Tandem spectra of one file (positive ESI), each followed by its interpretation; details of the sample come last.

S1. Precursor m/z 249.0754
>33%	249.0758 [precursor] 191.0704 [C11H11O3+ loss of C2H2O2]
8-33%	151.0392 [C8H7O3+ loss of C5H6O2]
<8%	163.0755 [C10H11O2+ loss of C3H2O3] 131.0493 [C9H7O+]
-> C13H13O5+; most likely C13H12O5 as [M+H]+. No structure assigned. (p = 0.72). Eluted at 120 s.

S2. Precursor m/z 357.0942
>33%	162.0289 [C7H7NaO3+•] 357.0944 [precursor] 153.0547 [C8H9O3+] 151.0392 [C8H7O3+] 137.0597 [C8H9O2+]
8-33%	307.0952 125.0598 [C7H9O2+] 327.1233 203.0699 [C12H11O3+] 201.0523 [C10H10NaO3+] 187.0749 [C12H11O2+] 339.1230 175.0757 [C11H11O2+] 111.0442 [C6H7O2+]
<8%	327.0863 279.1018 187.0363 [C9H8NaO3+] 295.0955 [C16H16NaO4+ loss of CH2O3]
-> Ion formula probably C17H18NaO7+. (p = 0.54). Eluted at 149 s.

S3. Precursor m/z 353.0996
>33%	353.0994 [precursor]
8-33%	121.0284 [C7H5O2+]
<8%	107.0494 [C7H7O+] 237.2485
-> Ion formula probably C18H18NaO6+. (p = 0.62). Eluted at 166 s.
Possible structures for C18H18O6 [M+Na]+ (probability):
- (4-ethoxyphenyl) 4-ethoxycarbonyloxybenzoate, CCOC(=O)Oc1ccc(C(=O)Oc2ccc(OCC)cc2)cc1 (28%)
- something else (72%)

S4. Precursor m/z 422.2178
>33%	163.0754 [C10H11O2+] 151.0390 [C8H7O3+] 181.0857 [C10H13O3+]
8-33%	195.0653 [C10H11O4+] 189.0912 [C12H13O2+] 207.1018 [C12H15O3+] 377.1586 [C20H25O7+ loss of C2H7N] 178.0622 [C10H10O3+•] 196.0731 [C10H12O4+•] 149.0600 [C9H9O2+] 161.0601 [C10H9O2+] 107.0493 [C7H7O+] 329.1380 [C19H21O5+ loss of C3H11NO2] 137.0595 [C8H9O2+]
<8%	179.0705 [C10H11O3+] 153.0544 [C8H9O3+] 165.0546 [C9H9O3+] 191.0700 [C11H11O3+]
-> C22H32NO7+; most likely C22H28O7 as [M+NH4]+. No structure assigned. (p = 0.87). Eluted at 174 s.

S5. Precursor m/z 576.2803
>33%	137.0597 [C8H9O2+]
8-33%	163.0756 [C10H11O2+] 151.0754 [C9H11O2+] 351.1585 [C22H23O4+] 161.0599 [C10H9O2+] 287.1272 [C17H19O4+] 175.0756 [C11H11O2+]
<8%	227.1080 189.0909 [C12H13O2+] 311.1270 [C19H19O4+] 131.0490 [C9H7O+]
-> Tentatively COc1cc(CC(CO)C(CO)Cc2ccc(OC(CO)C(O)c3ccc(O)c(OC)c3)c(OC)c2)ccc1O or a related isomer (C30H38O10, [M+NH4]+). Likely class: Dibenzylbutane lignans. (p = 0.52). Eluted at 178 s.
Possible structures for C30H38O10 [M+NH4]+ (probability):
- COc1cc(CC(CO)C(CO)Cc2ccc(OC(CO)C(O)c3ccc(O)c(OC)c3)c(OC)c2)ccc1O (33%)
- something else (67%)

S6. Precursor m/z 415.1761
>33%	273.1121 [C16H17O4+] 137.0598 [C8H9O2+] 397.1649 [C23H25O6+ loss of H2O] 213.0911 [C14H13O2+]
8-33%	243.1017 [C15H15O3+] 225.0915 [C15H13O2+] 121.0285 [C7H5O2+] 189.0909 [C12H13O2+] 161.0602 [C10H9O2+] 219.1019 [C13H15O3+] 349.1435 [C22H21O4+ loss of CH6O3] 198.0672 151.0756 [C9H11O2+] 201.0905 [C13H13O2+] 107.0492 [C7H7O+] 255.1010 [C16H15O3+]
<8%	199.0758 [C13H11O2+] 354.1463
-> C23H27O7+; most likely C23H26O7 as [M+H]+. No structure assigned. (p = 0.84). Eluted at 179 s.

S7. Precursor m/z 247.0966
>33%	247.0966 [precursor]
8-33%	229.0862 [C14H13O3+ loss of H2O] 175.0392 [C10H7O3+ loss of C4H8O]
<8%	201.0907 [C13H13O2+ loss of CH2O2] 176.0461 117.0489
-> [M+H]+ of C14H14O4; best candidate, uncertain: Marmesin, CC(C)(O)C1Cc2cc3ccc(=O)oc3cc2O1. Likely class: Coumarins and derivatives. (p = 0.59). Eluted at 184 s.
Possible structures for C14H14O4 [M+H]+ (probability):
- Marmesin, CC(C)(O)C1Cc2cc3ccc(=O)oc3cc2O1 (59%)
- Aegelinol, CC1(C)Oc2cc3oc(=O)ccc3cc2CC1O (7%)
- CC1(C)Oc2ccc3oc(=O)ccc3c2CC1O (3%)
- something else (31%)

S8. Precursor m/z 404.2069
>33%	151.0391 [C8H7O3+] 341.1386 [C20H21O5+ loss of C2H9NO] 189.0911 [C12H13O2+] 359.1495 [C20H23O6+ loss of C2H7N]
8-33%	137.0596 [C8H9O2+] 235.0970 [C13H15O4+] 207.1017 [C12H15O3+] 157.0647 [C11H9O+] 179.0704 [C10H11O3+]
<8%	153.0546 [C8H9O3+] 163.0755 [C10H11O2+] 191.0702 [C11H11O3+] 147.0433 [C9H7O2+]
-> Ion formula probably C22H30NO6+. (p = 0.86). Eluted at 185 s.

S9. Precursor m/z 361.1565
>33%	151.0391 [C8H7O3+] 152.0425 343.1445 [C19H20FN2O3+ loss of H2O] 153.0440 137.0597 [C8H9O2+] 138.0632 189.0914
8-33%	191.0974 [C11H12FN2+] 293.1071 [C15H16FNO4+•] 190.0946 139.0653 163.0742 157.0653 147.0442 [C9H7O2+] 161.0609
<8%	158.0678 162.0667 131.0494 [C9H7O+]
-> C19H22FN2O4+; most likely C19H21FN2O4 as [M+H]+. No structure assigned. Likely class: Benzene and substituted derivatives. (p = 0.86). Eluted at 187 s.
Possible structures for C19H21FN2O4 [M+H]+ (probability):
- nadifloxacin, CC1CCc2c(N3CCC(O)CC3)c(F)cc3c(=O)c(C(=O)O)cn1c23 (35%)
- something else (65%)

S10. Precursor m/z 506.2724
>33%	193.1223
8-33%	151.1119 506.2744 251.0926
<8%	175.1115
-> Small ions: 151.1119 C10H15O+. Formula candidates: C25H41NNaO8+, score 0.40; C20H45NO11P+, score 0.30. Eluted at 189 s.

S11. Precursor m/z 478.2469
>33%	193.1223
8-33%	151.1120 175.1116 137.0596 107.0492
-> Small ions: 151.1120 C10H15O+, 107.0492 C7H7O+. Eluted at 189 s.

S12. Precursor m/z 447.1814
>33%	107.0492 [C7H7O+] 133.0648 [C9H9O+]
8-33%	323.1280 [C20H19O4+] 121.0285 [C7H5O2+] 145.0650 [C10H9O+] 147.0805 [C10H11O+] 199.0750 [C13H11O2+]
<8%	159.0809 [C11H11O+] 237.0911 [C16H13O2+] 289.1234 [C20H17O2+] 123.0437 [C7H7O2+] 185.0969 [C13H13O+] 195.0801 [C14H11O+]
-> Ion formula probably C27H27O6+. (p = 0.87). Eluted at 189 s.

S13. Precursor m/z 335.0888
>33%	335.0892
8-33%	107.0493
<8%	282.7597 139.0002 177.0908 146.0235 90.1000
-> Formula candidates: C16H19N2O2S2+, score 0.64. Top candidate: [M+H]+ of C16H18N2O2S2. Assuming C16H19N2O2S2+: assigned ions: 177.0908 C11H13O2+, 139.0002 C2H7N2OS2+, 107.0493 C7H7O+. Eluted at 190 s.

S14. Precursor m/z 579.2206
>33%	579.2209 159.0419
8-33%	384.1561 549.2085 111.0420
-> Neutral losses: CH2O to 549.2085. Formula candidates: C30H36NaO10+, score 0.63. Top candidate: [M+Na]+ of C30H36O10. Assuming C30H36NaO10+: assigned ions: 549.2085 C29H34NaO9+, 159.0419 C8H8NaO2+, 111.0420 C4H8NaO2+. Eluted at 191 s.

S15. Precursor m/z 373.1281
>33%	151.0391 [C8H7O3+] 178.0625 [C10H10O3+•]
8-33%	196.0726 [C10H12O4+•] 177.0552 [C10H9O3+] 147.0441 [C9H7O2+] 153.0546 [C8H9O3+] 137.0596 [C8H9O2+] 203.0704 [C12H11O3+] 355.1174 [C20H19O6+ loss of H2O] 179.0704 [C10H11O3+]
<8%	293.0808 [C18H13O4+ loss of C2H8O3] 163.0384 [C9H7O3+] 149.0599 [C9H9O2+] 125.0595 [C7H9O2+]
-> C20H21O7+; most likely C20H20O7 as [M+H]+. No structure assigned. (p = 0.89). Eluted at 193 s.
Possible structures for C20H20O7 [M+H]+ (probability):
- COc1cc(C(=O)C(CO)Oc2ccc(C=CC=O)cc2OC)ccc1O (in silico) (18%)
- something else (82%)

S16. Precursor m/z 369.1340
>33%	145.0649 [C10H9O+] 173.0598 [C11H9O2+] 117.0699 [C9H9+] 245.0444 [C13H9O5+]
8-33%	137.0597 [C8H9O2+] 205.0862 [C12H13O3+] 147.0441 [C9H7O2+] 131.0491 [C9H7O+]
<8%	177.0912 [C11H13O2+] 115.0543 [C9H7+] 163.0758 [C10H11O2+]
-> Ion formula probably C21H21O6+. (p = 0.89). Eluted at 201 s.

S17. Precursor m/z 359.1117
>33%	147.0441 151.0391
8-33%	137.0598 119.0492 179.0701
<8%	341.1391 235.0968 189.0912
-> Formula candidates: C19H19O7+, score 0.32. Eluted at 202 s.

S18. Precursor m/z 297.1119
>33%	147.0441 [C9H7O2+]
8-33%	133.0649 [C9H9O+] 107.0492 [C7H7O+] 232.9285 250.9390 119.0491 [C8H7O+]
<8%	91.0543 [C7H7+] 151.0389 [C8H7O3+] 121.0285 [C7H5O2+]
-> [M+H]+ of C18H16O4; best candidate, uncertain: O=C(C=Cc1ccc(O)cc1)OCC=Cc1ccc(O)cc1. Likely class: Cinnamic acids and derivatives. (p = 0.66). Eluted at 204 s.
Possible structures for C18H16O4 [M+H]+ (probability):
- O=C(C=Cc1ccc(O)cc1)OCC=Cc1ccc(O)cc1 (66%)
- something else (34%)

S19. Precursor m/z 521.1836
>33%	147.0441 [C9H7O2+] 137.0597 [C8H9O2+] 151.0392 [C8H7O3+] 175.0755 [C11H11O2+]
8-33%	357.1328 [C20H21O6+] 119.0493 [C8H7O+] 161.0600 [C10H9O2+] 233.0813 [C13H13O4+]
<8%	339.1217 [C20H19O5+] 179.0706 [C10H11O3+]
-> C29H29O9+; most likely C29H28O9 as [M+H]+. No structure assigned. (p = 0.89). Eluted at 204 s.

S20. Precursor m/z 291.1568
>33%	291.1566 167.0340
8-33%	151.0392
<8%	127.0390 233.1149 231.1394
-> Ion formula probably C15H24NaO4+. Eluted at 205 s.

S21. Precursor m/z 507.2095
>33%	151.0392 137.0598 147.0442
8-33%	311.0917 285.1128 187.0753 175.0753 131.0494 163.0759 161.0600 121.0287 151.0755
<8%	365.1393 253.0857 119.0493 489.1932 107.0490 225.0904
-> Small ions: 107.0490 C7H7O+. Formula candidates: C23H31N4O9+, score 0.14. Eluted at 207 s.

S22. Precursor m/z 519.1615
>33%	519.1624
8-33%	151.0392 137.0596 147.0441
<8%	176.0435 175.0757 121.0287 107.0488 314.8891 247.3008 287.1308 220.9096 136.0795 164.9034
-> Formula candidates: C24H27N2O11+, score 0.61. Assuming C24H27N2O11+: main product ions: 175.0757 C11H11O2+, 151.0392 C8H7O3+, 147.0441 C9H7O2+, 137.0596 C8H9O2+, 121.0287 C7H5O2+, 107.0488 C7H7O+. Eluted at 208 s.

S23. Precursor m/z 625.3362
>33%	147.0441 [C9H7O2+]
8-33%	107.0491 [C7H7O+] 137.0596 [C8H9O2+] 95.0492 [C6H7O+] 119.0495 [C8H7O+]
<8%	121.0284 [C7H5O2+] 135.0802 [C9H11O+] 145.0653 [C10H9O+] 175.1128 [C12H15O+] 409.2045 151.0381 [C8H7O3+] 580.9561 137.0966 [C9H13O+]
-> Ion formula probably C36H49O9+. This scan alone may not settle the call. (p = 0.84). Eluted at 209 s.

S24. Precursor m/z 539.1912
>33%	147.0441 [C9H7O2+] 151.0391 [C8H7O3+] 357.1338 [C20H21O6+] 153.0547 [C8H9O3+]
8-33%	205.0861 [C12H13O3+] 307.0962 [C19H15O4+] 375.1439 [C20H23O7+] 233.0811 [C13H13O4+] 137.0599 [C8H9O2+] 119.0492 [C8H7O+] 179.0702 [C10H11O3+] 201.0550 [C12H9O3+] 173.0600 [C11H9O2+] 145.0648 [C10H9O+]
<8%	339.1226 [C20H19O5+] 91.0544 [C7H7+] 279.1018 [C18H15O3+] 175.0752 [C11H11O2+]
-> C29H31O10+; most likely C29H30O10 as [M+H]+. No structure assigned. (p = 0.74). Eluted at 211 s.

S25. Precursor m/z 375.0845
>33%	375.0844 [precursor]
8-33%	151.0391 [C8H7O3+] 153.0544 [C8H9O3+] 137.0597 [C8H9O2+] 203.0699 [C12H11O3+]
<8%	357.1319 107.9202 151.1119
-> Ion formula probably C20H16NaO6+. (p = 0.51). Eluted at 213 s.

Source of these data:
Organism or sample type: Cucumis melo
Mass spectrometer: Q Exactive
Study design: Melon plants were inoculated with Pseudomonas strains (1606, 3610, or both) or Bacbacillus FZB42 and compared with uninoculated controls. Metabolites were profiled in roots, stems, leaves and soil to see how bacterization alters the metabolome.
Treatment: Bacillus FZB42
Material: root
Study: bacterized plants
